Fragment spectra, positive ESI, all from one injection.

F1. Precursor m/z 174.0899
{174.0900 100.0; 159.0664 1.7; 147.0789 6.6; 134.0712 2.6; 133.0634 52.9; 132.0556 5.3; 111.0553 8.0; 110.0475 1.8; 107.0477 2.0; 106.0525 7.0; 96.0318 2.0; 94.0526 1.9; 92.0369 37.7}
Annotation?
Precursor loses HCN to 147.0789. Fragments with one fitting formula: 132.0556 C7H6N3+. No formula scored well. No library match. RT = 11.8 min

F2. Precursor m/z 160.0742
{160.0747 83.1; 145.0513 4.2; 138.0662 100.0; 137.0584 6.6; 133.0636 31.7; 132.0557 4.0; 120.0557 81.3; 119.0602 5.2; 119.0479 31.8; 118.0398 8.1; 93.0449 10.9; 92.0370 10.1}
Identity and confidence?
Precursor loses HCN to 133.0636. Fragments with one fitting formula: 120.0557 C6H6N3+, 119.0602 C7H7N2+, 118.0398 C6H4N3+, 93.0449 C5H5N2+. No formula scored well. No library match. RT = 11.8 min

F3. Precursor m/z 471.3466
{439.3210 100.0 <C29H43O3+>; 383.2544 3.8; 353.2477 79.7 <C24H33O2+>; 327.1950 3.9; 297.1854 12.4 <C20H25O2+>; 243.1378 3.6; 195.1382 6.5 <C12H19O2+>; 151.1476 3.4; 149.1325 3.2; 109.1012 7.0 <C8H13+>}
Identity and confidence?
Ion C30H47O4+, likely [M+H]+ of C30H46O4; structure open. Estimated probability 0.88. RT = 11.8 min

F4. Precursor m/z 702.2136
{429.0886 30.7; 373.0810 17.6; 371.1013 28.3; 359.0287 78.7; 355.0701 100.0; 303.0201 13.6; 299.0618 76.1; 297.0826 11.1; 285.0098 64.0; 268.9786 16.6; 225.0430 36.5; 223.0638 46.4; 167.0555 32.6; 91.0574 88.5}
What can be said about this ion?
Reads as siloxane background ion. Estimated probability 0.95. RT = 12.0 min

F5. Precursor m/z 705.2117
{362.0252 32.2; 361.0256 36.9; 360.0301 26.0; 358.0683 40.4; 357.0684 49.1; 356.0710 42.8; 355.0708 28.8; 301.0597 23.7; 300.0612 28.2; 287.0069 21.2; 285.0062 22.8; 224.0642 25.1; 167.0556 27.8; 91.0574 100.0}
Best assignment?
No formula scored well. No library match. RT = 12.0 min

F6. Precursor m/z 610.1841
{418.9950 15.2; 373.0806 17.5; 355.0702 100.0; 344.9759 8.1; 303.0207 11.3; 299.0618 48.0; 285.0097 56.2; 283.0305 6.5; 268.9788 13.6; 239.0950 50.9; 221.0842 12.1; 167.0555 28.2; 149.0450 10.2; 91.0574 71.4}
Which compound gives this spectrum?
Reads as siloxane background ion. Estimated probability 0.95. RT = 12.0 min

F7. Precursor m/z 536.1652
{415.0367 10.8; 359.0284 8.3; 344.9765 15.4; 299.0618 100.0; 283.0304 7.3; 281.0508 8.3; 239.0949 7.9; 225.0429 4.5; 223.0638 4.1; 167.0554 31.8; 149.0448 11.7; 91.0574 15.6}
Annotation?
Reads as siloxane background ion. Estimated probability 0.95. RT = 12.0 min

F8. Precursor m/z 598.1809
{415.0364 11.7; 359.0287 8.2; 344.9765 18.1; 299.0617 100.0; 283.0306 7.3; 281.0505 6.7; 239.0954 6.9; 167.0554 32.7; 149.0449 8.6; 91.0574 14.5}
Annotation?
Reads as siloxane background ion. Estimated probability 0.95. RT = 12.0 min

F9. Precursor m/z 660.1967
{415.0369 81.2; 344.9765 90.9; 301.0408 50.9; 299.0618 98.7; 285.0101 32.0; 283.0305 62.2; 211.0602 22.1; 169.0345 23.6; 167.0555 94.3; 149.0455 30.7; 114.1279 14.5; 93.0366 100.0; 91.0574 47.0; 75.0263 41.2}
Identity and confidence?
Fragments with one fitting formula: 149.0455 C6H5N4O+, 114.1279 C7H16N+. No formula scored well. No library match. RT = 12.0 min

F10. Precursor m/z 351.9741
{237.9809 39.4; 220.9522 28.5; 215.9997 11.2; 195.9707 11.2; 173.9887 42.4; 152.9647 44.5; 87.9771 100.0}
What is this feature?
Reads as inorganic or metal-containing ion. Estimated probability 0.80. RT = 12.1 min

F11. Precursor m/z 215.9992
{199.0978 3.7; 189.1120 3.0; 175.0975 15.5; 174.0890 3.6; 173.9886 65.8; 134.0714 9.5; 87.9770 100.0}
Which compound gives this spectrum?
Precursor loses C2H2O to 173.9886. No formula scored well. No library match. RT = 12.3 min

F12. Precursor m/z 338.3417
{338.3416 100.0 <precursor>; 321.3149 53.6 <C22H41O+>; 303.3044 35.9 <C22H39+>; 149.1327 27.7 <C11H17+>; 135.1167 43.6 <C10H15+>; 121.1011 32.4 <C9H13+>; 111.1168 35.0 <C8H15+>; 109.1013 40.2 <C8H13+>; 107.0856 26.2 <C8H11+>; 100.0757 26.0 <C5H10NO+>; 97.1012 72.9 <C7H13+>; 95.0855 51.5 <C7H11+>; 83.0856 76.3 <C6H11+>; 81.0700 42.8 <C6H9+>}
Which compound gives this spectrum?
Ion C22H44NO+, likely [M+H]+ of C22H43NO; structure open. Estimated probability 0.98. RT = 12.5 min

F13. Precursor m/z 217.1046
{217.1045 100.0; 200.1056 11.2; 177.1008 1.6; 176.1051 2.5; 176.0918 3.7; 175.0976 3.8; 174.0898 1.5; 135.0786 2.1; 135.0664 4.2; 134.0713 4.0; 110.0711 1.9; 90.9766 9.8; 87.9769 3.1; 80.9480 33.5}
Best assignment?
Fragments with one fitting formula: 135.0664 C6H7N4+, 134.0713 C7H8N3+, 110.0711 C5H8N3+. No formula scored well. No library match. RT = 12.6 min

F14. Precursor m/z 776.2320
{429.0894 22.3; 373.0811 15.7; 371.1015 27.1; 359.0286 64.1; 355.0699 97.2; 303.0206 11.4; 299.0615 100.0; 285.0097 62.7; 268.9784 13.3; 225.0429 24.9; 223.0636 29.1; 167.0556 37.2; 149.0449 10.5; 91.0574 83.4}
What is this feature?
Reads as siloxane background ion. Estimated probability 0.95. RT = 12.6 min

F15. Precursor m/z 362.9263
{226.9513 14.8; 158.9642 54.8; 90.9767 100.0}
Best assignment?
Likely salt cluster ion: C5H5O10Na6+. Estimated probability 0.94. RT = 12.6 min

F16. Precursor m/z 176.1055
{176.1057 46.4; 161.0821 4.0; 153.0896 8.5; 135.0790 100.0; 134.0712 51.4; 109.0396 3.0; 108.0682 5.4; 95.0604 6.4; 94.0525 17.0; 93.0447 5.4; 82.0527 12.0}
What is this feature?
Fragments with one fitting formula: 134.0712 C7H8N3+. No formula scored well. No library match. RT = 12.7 min

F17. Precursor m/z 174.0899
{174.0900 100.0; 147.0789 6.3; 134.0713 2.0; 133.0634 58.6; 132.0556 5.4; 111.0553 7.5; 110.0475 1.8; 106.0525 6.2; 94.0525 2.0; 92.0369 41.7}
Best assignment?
Precursor loses HCN to 147.0789. Fragments with one fitting formula: 132.0556 C7H6N3+. No formula scored well. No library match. RT = 12.7 min

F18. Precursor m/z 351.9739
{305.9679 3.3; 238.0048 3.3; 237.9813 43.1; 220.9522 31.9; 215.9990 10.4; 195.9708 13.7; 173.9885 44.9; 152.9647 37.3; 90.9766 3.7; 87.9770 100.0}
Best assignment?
Reads as inorganic or metal-containing ion. Estimated probability 0.80. RT = 12.7 min

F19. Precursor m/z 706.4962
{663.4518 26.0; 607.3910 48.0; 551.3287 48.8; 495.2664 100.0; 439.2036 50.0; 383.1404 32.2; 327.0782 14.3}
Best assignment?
Ranked ion formulas (unconfirmed): C44H69NO4P+ (92% of fragment height). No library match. RT = 13.0 min

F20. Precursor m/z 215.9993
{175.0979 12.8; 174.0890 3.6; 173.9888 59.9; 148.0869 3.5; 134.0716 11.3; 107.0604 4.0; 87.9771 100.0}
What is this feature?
Reads as inorganic or metal-containing ion. This scan alone may not settle the call. Estimated probability 0.78. RT = 13.0 min

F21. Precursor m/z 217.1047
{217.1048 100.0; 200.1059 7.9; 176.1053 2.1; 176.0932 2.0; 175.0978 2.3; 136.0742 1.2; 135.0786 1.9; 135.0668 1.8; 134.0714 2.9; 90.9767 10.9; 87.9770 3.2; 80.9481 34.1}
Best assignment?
Fragments with one fitting formula: 135.0668 C6H7N4+, 134.0714 C7H8N3+. No formula scored well. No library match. RT = 13.0 min

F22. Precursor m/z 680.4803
{663.4548 32.6 <C42H64O4P+>; 607.3912 55.5 <C38H56O4P+>; 551.3284 56.9 <C34H48O4P+>; 495.2663 100.0 <C30H40O4P+>; 439.2036 52.1 <C26H32O4P+>; 383.1407 29.2 <C22H24O4P+>; 327.0784 14.6 <C18H16O4P+>}
What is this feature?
Likely Tris(2,4-di-tert-butylphenyl)phosphate, CC(C)(C)c1ccc(OP(=O)(Oc2ccc(C(C)(C)C)cc2C(C)(C)C)Oc2ccc(C(C)(C)C)cc2C(C)(C)C)c(C(C)(C)C)c1 (C42H63O4P, [M+NH4]+). Likely class: Organic phosphoric acids and derivatives. Estimated probability 0.84. RT = 13.1 min.
Chance of each structure for C42H63O4P [M+NH4]+: Tris(2,4-di-tert-butylphenyl)phosphate, CC(C)(C)c1ccc(OP(=O)(Oc2ccc(C(C)(C)C)cc2C(C)(C)C)Oc2ccc(C(C)(C)C)cc2C(C)(C)C)c(C(C)(C)C)c1 84%; none of these 16%

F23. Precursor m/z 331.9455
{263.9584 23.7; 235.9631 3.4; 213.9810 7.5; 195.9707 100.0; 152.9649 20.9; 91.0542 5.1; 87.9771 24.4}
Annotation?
Reads as inorganic or metal-containing ion. Estimated probability 0.80. RT = 13.1 min

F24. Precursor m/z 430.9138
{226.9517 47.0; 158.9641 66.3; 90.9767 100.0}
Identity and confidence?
Likely salt cluster ion: C6H6O12Na7+. Estimated probability 0.84. RT = 13.1 min

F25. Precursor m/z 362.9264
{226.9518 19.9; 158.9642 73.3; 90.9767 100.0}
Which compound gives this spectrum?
Reads as inorganic or metal-containing ion. Estimated probability 0.80. RT = 13.1 min

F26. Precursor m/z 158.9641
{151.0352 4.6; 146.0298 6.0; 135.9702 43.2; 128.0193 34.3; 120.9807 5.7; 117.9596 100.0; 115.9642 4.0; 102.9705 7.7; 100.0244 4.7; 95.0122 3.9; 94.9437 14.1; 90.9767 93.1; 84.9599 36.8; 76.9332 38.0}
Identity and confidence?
Reads as inorganic or metal-containing ion. Estimated probability 0.80. RT = 13.1 min

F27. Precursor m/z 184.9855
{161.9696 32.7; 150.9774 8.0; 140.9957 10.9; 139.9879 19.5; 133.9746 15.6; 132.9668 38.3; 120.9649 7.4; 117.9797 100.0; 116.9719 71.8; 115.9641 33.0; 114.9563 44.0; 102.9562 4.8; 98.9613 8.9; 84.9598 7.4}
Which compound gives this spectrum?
Reads as inorganic or metal-containing ion. Estimated probability 0.80. RT = 13.1 min

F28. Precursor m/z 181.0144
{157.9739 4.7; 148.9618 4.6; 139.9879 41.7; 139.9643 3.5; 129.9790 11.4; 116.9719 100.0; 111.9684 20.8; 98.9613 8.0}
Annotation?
Reads as inorganic or metal-containing ion. Estimated probability 0.80. RT = 13.1 min

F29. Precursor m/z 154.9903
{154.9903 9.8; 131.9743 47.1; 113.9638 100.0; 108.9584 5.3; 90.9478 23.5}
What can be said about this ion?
Reads as inorganic or metal-containing ion. Estimated probability 0.80. RT = 13.1 min

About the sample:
Source given for the study: environmental samples
Acquired on: Q Exactive
Sample: extract: solid phase extraction (PPL), methanol; method: C18 reverse phase, Q Exactive, positive ESI; material: dissolved organic matter from seawater (PPL extract)
Project: Lab ETNP 2017 and 2018
Repository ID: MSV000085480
